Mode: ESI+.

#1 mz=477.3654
• 184.073 = 11
• 250.141 = 3
• 250.177 = 100 = C13H25NNaO2+
• 251.181 = 16
Annotation?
Tentatively 13-aminotridec-8-enoic acid, NCCCCC=CCCCCCCC(=O)O or a related isomer (C13H25NO2, [2M+Na]+). Class: Fatty Acyls. This ion alone may not settle the call. (p = 0.61). RT = 167 s

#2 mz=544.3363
• 60.081 = 4 = C3H10N+
• 86.096 = 25 = C5H12N+
• 88.039 = 3
• 104.107 = 100 = C5H14NO+
• 105.110 = 5
• 125.000 = 5 = C2H6O4P+
• 146.982 = 17
• 184.074 = 81 = C5H15NO4P+
• 339.290 = 5 = C21H39O3+
• 361.274 = 4
• 485.264 = 20 = C25H42O7P+ loss of C3H9N
• 486.267 = 5
• 544.338 = 7 = C28H51NO7P+ (precursor)
Which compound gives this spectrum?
Tentatively the lipid LPC 20:4 (C28H50NO7P, [M+H]+). (p = 0.60). RT = 243 s

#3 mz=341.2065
• 57.034 = 2 = C3H5O+
• 57.070 = 8 = C4H9+
• 67.055 = 6 = C5H7+
• 69.070 = 1 = C5H9+
• 71.086 = 8 = C5H11+
• 79.055 = 2 = C6H7+
• 81.070 = 8 = C6H9+
• 83.086 = 2 = C6H11+
• 85.102 = 2 = C6H13+
• 91.055 = 5 = C7H7+
• 93.071 = 6 = C7H9+
• 95.085 = 7 = C7H11+
• 97.102 = 2 = C7H13+
• 105.071 = 4 = C8H9+
• 107.086 = 2 = C8H11+
• 109.102 = 4 = C8H13+
• 119.087 = 3 = C9H11+
• 121.066 = 1 = C8H9O+
• 129.071 = 2 = C10H9+
• 135.082 = 2
• 149.098 = 2
• 161.134 = 1
• 184.074 = 2
• 189.130 = 1
• 240.102 = 1
• 283.263 = 16
• 301.143 = 2
• 341.208 = 100 = C20H30NaO3+ (precursor)
Best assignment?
Best ion formula, uncertain: C20H30NaO3+. A better scan would help confirm this. (p = 0.76). RT = 249 s

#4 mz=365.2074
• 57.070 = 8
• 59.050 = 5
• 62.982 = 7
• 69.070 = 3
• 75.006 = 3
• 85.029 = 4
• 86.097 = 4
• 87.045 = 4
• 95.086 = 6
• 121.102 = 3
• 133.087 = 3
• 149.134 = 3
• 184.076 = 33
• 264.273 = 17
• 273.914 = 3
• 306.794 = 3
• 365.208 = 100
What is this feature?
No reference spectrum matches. No confident formula. By mass alone: 95.086 C7H11+, 87.045 C4H7O2+, 86.097 C5H12N+, 85.029 C4H5O2+, 69.070 C5H9+, 59.050 C3H7O+, 57.070 C4H9+. RT = 244 s

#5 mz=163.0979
• 54.034 = 26 = C3H4N+
• 68.050 = 6 = C4H6N+ loss of C4H5N3
• 72.937 = 29
• 81.045 = 33 = C4H5N2+ loss of C4H6N2
• 82.053 = 28
• 83.060 = 16 = C4H7N2+ loss of C4H4N2
• 90.948 = 13
• 95.060 = 15 = C5H7N2+ loss of C3H4N2
• 97.076 = 8 = C5H9N2+ loss of C3H2N2
• 98.072 = 6 = C4H8N3+ loss of C4H3N
• 99.044 = 10
• 107.062 = 8 = C6H7N2+ loss of C2H4N2
• 109.949 = 10
• 113.964 = 100
• 117.055 = 8
• 120.057 = 7 = C6H6N3+ loss of C2H5N
• 121.077 = 6
• 122.071 = 75 = C6H8N3+ loss of C2H3N
• 123.068 = 12
• 123.079 = 33 = C6H9N3+•
• 123.964 = 11
• 124.088 = 14 = C6H10N3+ loss of C2HN
• 131.974 = 61
• 132.966 = 7
• 136.087 = 14 = C7H10N3+ loss of HCN
• 140.082 = 8
• 148.087 = 8
• 163.098 = 59 = C8H11N4+ (precursor)
Identity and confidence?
The ion is C8H11N4+. (p = 0.95). RT = 349 s

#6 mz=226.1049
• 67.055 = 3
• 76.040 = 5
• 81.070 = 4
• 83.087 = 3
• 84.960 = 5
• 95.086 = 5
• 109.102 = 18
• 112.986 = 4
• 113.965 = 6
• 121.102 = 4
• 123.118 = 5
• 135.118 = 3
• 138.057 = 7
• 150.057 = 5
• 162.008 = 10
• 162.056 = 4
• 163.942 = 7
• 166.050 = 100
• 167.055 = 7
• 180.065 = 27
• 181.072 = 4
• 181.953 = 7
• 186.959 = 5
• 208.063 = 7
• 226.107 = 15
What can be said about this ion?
The ion is C9H17NNaO4+. This ion alone may not settle the call. Much of the strong signal is not assigned to this ion. RT = 114 s

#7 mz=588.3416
• 86.096 = 16 = C5H12N+
• 104.107 = 100 = C5H14NO+
• 105.112 = 5
• 184.074 = 7
• 529.271 = 11 = C25H47KO7P+ loss of C3H9N
• 588.341 = 5 = C28H56KNO7P+ (precursor)
What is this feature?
Probably LPC 20:1, C28H56NO7P, as [M+K]+. This ion alone may not settle the call. (p = 0.88). RT = 262 s

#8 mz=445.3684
• 55.055 = 5 = C4H7+
• 57.070 = 5 = C4H9+
• 69.070 = 14 = C5H9+
• 71.086 = 4
• 81.070 = 4 = C6H9+
• 83.086 = 9 = C6H11+
• 86.097 = 4
• 95.086 = 5 = C7H11+
• 97.101 = 6 = C7H13+
• 111.118 = 3
• 149.096 = 8 = C10H13O+
• 163.114 = 9
• 165.091 = 100 = C10H13O2+
• 166.097 = 11
• 175.115 = 3
• 177.091 = 6 = C11H13O2+
• 191.107 = 7 = C12H15O2+
• 199.115 = 4
• 203.107 = 4
• 205.123 = 8 = C13H17O2+
• 219.139 = 3
• 427.358 = 4 = C29H47O2+ loss of H2O
• 445.368 = 4 = C29H49O3+ (precursor)
Best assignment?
C29H49O3+; most likely C29H48O3 as [M+H]+. No structure assigned. Class: Prenol lipids. (p = 0.70). RT = 335 s.
Ranked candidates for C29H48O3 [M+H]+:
  Cc1c(C)c2c(c(C)c1O)CC(=O)C(C)(CCCC(C)CCCC(C)CCCC(C)C)O2 0.09
  Cc1c(C)c2c(c(C)c1O)CCC(C)(CCCC(C)CCCC(C)CCCC1(C)CO1)O2 (in silico) 0.07
  Cc1c(C)c2c(c(C)c1O)CCC(C)(CCCC(C)CCCC(C)CCC1OC1(C)C)O2 (in silico) 0.03
  something else 0.81

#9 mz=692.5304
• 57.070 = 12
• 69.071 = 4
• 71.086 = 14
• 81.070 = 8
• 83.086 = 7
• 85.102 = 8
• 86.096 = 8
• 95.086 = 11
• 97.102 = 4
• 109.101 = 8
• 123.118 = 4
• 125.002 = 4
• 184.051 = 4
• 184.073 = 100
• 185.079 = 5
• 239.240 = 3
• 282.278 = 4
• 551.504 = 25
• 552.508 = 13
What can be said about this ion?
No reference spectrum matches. No confident formula. By mass alone: 109.101 C8H13+, 95.086 C7H11+, 86.096 C5H12N+, 85.102 C6H13+, 83.086 C6H11+, 81.070 C6H9+, 71.086 C5H11+, 57.070 C4H9+. RT = 292 s

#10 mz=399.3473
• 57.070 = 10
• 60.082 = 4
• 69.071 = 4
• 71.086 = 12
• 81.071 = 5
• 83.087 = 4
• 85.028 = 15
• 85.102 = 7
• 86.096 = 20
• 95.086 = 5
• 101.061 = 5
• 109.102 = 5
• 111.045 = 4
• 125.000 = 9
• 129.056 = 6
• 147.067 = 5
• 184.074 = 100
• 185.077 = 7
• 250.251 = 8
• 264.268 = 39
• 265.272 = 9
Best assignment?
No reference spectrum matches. No confident formula. By mass alone: 95.086 C7H11+, 86.096 C5H12N+, 85.102 C6H13+, 85.028 C4H5O2+, 81.071 C6H9+, 71.086 C5H11+, 57.070 C4H9+. RT = 297 s

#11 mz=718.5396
• 55.055 = 4
• 57.070 = 12 = C4H9+
• 67.055 = 7 = C5H7+
• 69.070 = 11 = C5H9+
• 71.086 = 10 = C5H11+
• 81.070 = 12 = C6H9+
• 83.086 = 10 = C6H11+
• 85.101 = 7 = C6H13+
• 86.096 = 9 = C5H12N+
• 95.085 = 18 = C7H11+
• 97.101 = 8 = C7H13+
• 104.108 = 4 = C5H14NO+
• 109.101 = 9 = C8H13+
• 121.103 = 4
• 123.118 = 3
• 125.001 = 4
• 135.119 = 4
• 184.074 = 100 = C5H15NO4P+
• 265.257 = 3
• 577.519 = 39 = C37H69O4+
• 578.523 = 18
• 579.537 = 3
Annotation?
The ion is C39H77NO8P+. Class: Glycerophospholipids. A better scan would help confirm this. (p = 0.94). RT = 246 s

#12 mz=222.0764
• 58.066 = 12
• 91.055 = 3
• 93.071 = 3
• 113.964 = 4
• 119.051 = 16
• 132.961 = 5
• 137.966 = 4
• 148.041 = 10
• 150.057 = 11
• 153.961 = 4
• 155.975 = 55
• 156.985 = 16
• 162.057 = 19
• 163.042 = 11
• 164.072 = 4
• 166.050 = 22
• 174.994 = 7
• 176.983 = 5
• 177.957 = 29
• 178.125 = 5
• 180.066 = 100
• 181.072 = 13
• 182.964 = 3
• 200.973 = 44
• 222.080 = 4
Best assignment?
C11H12NO4+; most likely C11H11NO4 as [M+H]+. No structure assigned. Much of the strong signal is not assigned to this ion. RT = 125 s

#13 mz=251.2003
• 57.071 = 29 = C4H9+
• 67.055 = 62 = C5H7+
• 69.071 = 31 = C5H9+
• 71.086 = 28 = C5H11+
• 79.055 = 26 = C6H7+
• 81.071 = 75 = C6H9+
• 93.070 = 100 = C7H9+
• 95.086 = 80 = C7H11+
• 97.102 = 31 = C7H13+
• 107.087 = 86 = C8H11+
• 109.103 = 57
• 119.087 = 30
• 121.066 = 27
• 121.101 = 71 = C9H13+
• 123.119 = 40
• 131.087 = 36
• 135.081 = 53 = C9H11O+
• 135.119 = 40
• 145.103 = 26
• 149.096 = 62 = C10H13O+
• 153.093 = 29
• 163.114 = 26
• 167.110 = 29
• 181.125 = 24
• 191.180 = 72 = C14H23+ loss of C2H4O2
• 215.183 = 60
• 233.190 = 46 = C16H25O+ loss of H2O
• 251.201 = 51 = C16H27O2+ (precursor)
Best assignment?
C16H27O2+; most likely C16H26O2 as [M+H]+. No structure assigned. Class: Fatty Acyls. (p = 0.70). RT = 270 s

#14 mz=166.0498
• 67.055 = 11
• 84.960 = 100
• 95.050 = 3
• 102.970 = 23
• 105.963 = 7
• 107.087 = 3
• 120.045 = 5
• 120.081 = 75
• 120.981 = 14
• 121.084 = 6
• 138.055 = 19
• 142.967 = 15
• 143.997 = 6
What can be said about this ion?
Best ion formula, uncertain: C8H8NO3+. The call may need more than this one scan. Much of the strong signal is not assigned to this ion. RT = 117 s

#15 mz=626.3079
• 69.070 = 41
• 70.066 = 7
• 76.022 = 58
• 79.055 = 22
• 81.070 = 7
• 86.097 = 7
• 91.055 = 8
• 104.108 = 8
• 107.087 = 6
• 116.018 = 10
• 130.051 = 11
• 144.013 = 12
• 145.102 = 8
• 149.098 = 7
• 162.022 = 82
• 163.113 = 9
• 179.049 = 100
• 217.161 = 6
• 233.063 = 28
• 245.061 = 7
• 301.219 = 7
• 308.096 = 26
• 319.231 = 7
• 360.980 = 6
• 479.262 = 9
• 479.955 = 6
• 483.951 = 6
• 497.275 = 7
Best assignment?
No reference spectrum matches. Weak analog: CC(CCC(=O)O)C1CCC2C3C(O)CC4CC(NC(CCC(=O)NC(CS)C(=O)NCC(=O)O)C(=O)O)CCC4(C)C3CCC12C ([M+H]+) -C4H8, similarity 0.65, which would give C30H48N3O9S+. No confident formula. By mass alone: 145.102 C11H13+, 107.087 C8H11+, 104.108 C5H14NO+, 91.055 C7H7+, 86.097 C5H12N+, 81.070 C6H9+, 79.055 C6H7+, 70.066 C4H8N+, 69.070 C5H9+. RT = 162 s

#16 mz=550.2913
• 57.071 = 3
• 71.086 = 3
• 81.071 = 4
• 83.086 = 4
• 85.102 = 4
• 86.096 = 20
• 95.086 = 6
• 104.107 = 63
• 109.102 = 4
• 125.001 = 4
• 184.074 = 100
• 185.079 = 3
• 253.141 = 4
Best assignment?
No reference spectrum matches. No confident formula. By mass alone: 104.107 C5H14NO+, 95.086 C7H11+, 86.096 C5H12N+. RT = 307 s

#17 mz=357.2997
• 55.055 = 24 = C4H7+
• 57.070 = 34 = C4H9+
• 67.055 = 41 = C5H7+
• 69.070 = 67 = C5H9+
• 71.086 = 26 = C5H11+
• 72.081 = 14
• 81.070 = 72 = C6H9+
• 83.086 = 72 = C6H11+
• 85.101 = 15 = C6H13+
• 93.070 = 27 = C7H9+
• 95.085 = 91 = C7H11+
• 97.065 = 22 = C6H9O+
• 97.101 = 57 = C7H13+
• 107.086 = 35 = C8H11+
• 109.101 = 56 = C8H13+
• 111.081 = 14 = C7H11O+
• 111.117 = 24 = C8H15+
• 121.101 = 100 = C9H13+
• 123.117 = 24 = C9H15+
• 135.117 = 89 = C10H15+
• 149.133 = 40 = C11H17+
• 163.148 = 16 = C12H19+
• 247.242 = 77 = C18H31+
• 248.245 = 17
• 265.252 = 74 = C18H33O+ loss of C3H8O3
• 266.256 = 20
• 339.289 = 66 = C21H39O3+ loss of H2O
• 340.293 = 24
Identity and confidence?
Tentatively the lipid MG 18:1 (C21H40O4, [M+H]+). (p = 0.50). RT = 318 s

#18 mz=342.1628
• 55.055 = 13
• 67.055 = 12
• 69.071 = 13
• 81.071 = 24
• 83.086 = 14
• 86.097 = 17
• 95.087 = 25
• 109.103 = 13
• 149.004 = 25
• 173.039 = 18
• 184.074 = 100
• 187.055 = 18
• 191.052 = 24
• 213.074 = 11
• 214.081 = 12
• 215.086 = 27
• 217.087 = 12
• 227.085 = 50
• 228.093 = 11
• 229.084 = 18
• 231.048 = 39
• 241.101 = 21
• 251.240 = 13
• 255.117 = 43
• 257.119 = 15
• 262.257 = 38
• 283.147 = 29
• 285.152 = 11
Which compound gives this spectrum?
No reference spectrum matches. No confident formula. By mass alone: 95.087 C7H11+, 86.097 C5H12N+, 83.086 C6H11+, 81.071 C6H9+, 69.071 C5H9+, 67.055 C5H7+, 55.055 C4H7+. RT = 315 s

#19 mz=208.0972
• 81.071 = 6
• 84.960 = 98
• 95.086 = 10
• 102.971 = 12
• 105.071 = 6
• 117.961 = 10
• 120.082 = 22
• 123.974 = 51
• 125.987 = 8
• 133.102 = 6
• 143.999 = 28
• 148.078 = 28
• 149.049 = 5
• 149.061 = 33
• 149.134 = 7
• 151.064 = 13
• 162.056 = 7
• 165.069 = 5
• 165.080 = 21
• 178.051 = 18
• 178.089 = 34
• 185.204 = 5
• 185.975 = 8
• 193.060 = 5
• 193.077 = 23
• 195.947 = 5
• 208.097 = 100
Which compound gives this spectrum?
Best ion formula, uncertain: C11H14NO3+. Much of the strong signal is not assigned to this ion. RT = 162 s

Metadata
Organism: Mus musculus
Mass spectrometer: Q-Exactive
Preparation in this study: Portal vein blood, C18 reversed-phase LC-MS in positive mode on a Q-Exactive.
Material: portal vein blood
Treatment: intermittent hypoxia (IHH)
Latitude and longitude as deposited: 32.84 N, 117.26 W
Method: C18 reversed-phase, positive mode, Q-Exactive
Genotype: LDLR knockout
Time: 4 weeks
Medium: high-fat diet
Title: Mouse Blood Metabolites
MassIVE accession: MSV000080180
